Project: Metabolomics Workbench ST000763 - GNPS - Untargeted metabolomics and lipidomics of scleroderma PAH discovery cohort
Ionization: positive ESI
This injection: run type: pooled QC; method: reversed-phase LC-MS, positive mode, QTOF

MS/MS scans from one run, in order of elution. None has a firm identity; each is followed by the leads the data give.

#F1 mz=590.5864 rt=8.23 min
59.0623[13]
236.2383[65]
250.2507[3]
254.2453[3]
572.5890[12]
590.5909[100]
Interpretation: A weak lead: Cer 39:1;O2, C39H77NO3, [M+H-H2O]+. Confidence 0.56.
Peak assignments: 590.5909 C39H76NO2+ precursor; 236.2383 C16H30N+

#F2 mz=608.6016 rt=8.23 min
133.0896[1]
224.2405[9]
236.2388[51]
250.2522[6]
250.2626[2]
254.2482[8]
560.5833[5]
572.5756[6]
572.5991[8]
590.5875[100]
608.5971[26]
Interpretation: A weak lead: Cer 39:1;O2, C39H77NO3, [M+H]+. Confidence 0.62.
Peak assignments: 608.5971 C39H78NO3+ precursor; 590.5875 C39H76NO2+ loss of H2O; 572.5756 C39H74NO+ loss of 2 H2O; 254.2482 C16H32NO+; 250.2522 C17H32N+; 236.2388 C16H30N+

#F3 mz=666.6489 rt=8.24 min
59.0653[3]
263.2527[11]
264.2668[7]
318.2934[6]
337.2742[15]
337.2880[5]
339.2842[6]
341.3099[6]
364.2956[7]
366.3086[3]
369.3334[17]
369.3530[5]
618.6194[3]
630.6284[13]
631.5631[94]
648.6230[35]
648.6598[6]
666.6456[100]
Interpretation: Reads as inorganic or metal-containing ion. A better scan would help confirm this. Confidence 0.76.
